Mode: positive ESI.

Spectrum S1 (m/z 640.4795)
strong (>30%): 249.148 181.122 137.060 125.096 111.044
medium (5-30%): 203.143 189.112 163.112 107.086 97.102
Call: Fragments with one fitting formula: 163.112 C11H15O+, 125.096 C8H13O+, 111.044 C6H7O2+, 107.086 C8H11+, 97.102 C7H13+. Retention time: 8.2 min.

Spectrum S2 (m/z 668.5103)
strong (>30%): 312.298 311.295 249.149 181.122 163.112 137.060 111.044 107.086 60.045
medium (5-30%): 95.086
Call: Fragments with one fitting formula: 163.112 C11H15O+, 111.044 C6H7O2+, 107.086 C8H11+, 95.086 C7H11+, 60.045 C2H6NO+. Retention time: 8.2 min.

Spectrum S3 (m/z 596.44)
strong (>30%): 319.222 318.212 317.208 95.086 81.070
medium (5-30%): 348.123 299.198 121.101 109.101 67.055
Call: Fragments with one fitting formula: 109.101 C8H13+, 95.086 C7H11+, 81.070 C6H9+, 67.055 C5H7+. Retention time: 8.2 min.

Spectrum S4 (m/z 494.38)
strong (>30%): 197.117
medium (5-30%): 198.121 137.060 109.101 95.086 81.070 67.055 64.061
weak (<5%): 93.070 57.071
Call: Fragments with one fitting formula: 109.101 C8H13+, 95.086 C7H11+, 81.070 C6H9+, 67.055 C5H7+. Retention time: 8.3 min.

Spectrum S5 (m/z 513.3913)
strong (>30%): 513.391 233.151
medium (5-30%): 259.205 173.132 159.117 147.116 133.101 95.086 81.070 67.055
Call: Fragments with one fitting formula: 173.132 C13H17+, 159.117 C12H15+, 133.101 C10H13+, 95.086 C7H11+, 81.070 C6H9+, 67.055 C5H7+. Retention time: 8.3 min.

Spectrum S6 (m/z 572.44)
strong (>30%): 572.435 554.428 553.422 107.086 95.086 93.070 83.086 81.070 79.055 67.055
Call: Best ion formula, uncertain: C36H59O5+. What was isolated is the M+1 isotope of that ion. Confidence 0.67. Retention time: 8.3 min.

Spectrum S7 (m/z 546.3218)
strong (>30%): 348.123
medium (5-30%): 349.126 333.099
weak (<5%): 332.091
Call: Not annotated. Retention time: 8.4 min.

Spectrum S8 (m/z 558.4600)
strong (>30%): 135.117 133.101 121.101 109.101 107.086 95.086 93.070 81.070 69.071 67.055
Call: Ion formula C36H61O4+; adduct and structure open. What was isolated is the M+1 isotope of that ion. Confidence 0.94. Retention time: 8.4 min.

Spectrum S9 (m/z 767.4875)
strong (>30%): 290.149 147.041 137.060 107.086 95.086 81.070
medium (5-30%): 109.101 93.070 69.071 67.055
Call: Fragments with one fitting formula: 109.101 C8H13+, 107.086 C8H11+, 95.086 C7H11+, 93.070 C7H9+, 81.070 C6H9+, 67.055 C5H7+. Retention time: 8.5 min.

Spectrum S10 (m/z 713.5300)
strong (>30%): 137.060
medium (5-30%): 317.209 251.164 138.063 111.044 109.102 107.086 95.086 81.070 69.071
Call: Fragments with one fitting formula: 111.044 C6H7O2+, 109.102 C8H13+, 107.086 C8H11+, 95.086 C7H11+, 81.070 C6H9+, 69.071 C5H9+. Retention time: 8.5 min.

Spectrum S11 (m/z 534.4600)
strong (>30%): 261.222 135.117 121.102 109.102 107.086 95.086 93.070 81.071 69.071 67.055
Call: Best ion formula, uncertain: C34H61O4+. What was isolated is the M+1 isotope of that ion. Confidence 0.69. Retention time: 8.5 min.

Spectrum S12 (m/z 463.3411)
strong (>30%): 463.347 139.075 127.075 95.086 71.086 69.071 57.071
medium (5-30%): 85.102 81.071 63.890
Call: Fragments with one fitting formula: 127.075 C7H11O2+, 95.086 C7H11+, 85.102 C6H13+, 81.071 C6H9+, 71.086 C5H11+, 69.071 C5H9+. Retention time: 8.5 min.

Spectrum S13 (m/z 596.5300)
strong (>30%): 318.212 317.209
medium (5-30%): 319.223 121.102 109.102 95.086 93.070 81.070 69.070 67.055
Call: Fragments with one fitting formula: 109.102 C8H13+, 95.086 C7H11+, 93.070 C7H9+, 81.070 C6H9+, 69.070 C5H9+, 67.055 C5H7+. Retention time: 8.5 min.

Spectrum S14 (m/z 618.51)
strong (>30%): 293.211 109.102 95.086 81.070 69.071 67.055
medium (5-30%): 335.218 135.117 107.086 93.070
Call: Fragments with one fitting formula: 135.117 C10H15+, 109.102 C8H13+, 107.086 C8H11+, 95.086 C7H11+, 93.070 C7H9+, 81.070 C6H9+, 69.071 C5H9+, 67.055 C5H7+. Retention time: 8.5 min.

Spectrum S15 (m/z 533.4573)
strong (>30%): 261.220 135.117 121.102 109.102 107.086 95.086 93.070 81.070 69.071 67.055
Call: Fragments with one fitting formula: 135.117 C10H15+, 109.102 C8H13+, 107.086 C8H11+, 95.086 C7H11+, 93.070 C7H9+, 81.070 C6H9+, 69.071 C5H9+, 67.055 C5H7+. Retention time: 8.5 min.

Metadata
Source: Euphorbiaceae
Mass spectrometer: Q-Exactive Plus
Preparation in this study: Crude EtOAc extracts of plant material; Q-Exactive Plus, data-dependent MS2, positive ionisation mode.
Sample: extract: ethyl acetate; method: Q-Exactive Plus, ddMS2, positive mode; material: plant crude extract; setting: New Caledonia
Project: New Caledonian Euphorbiaceae part1
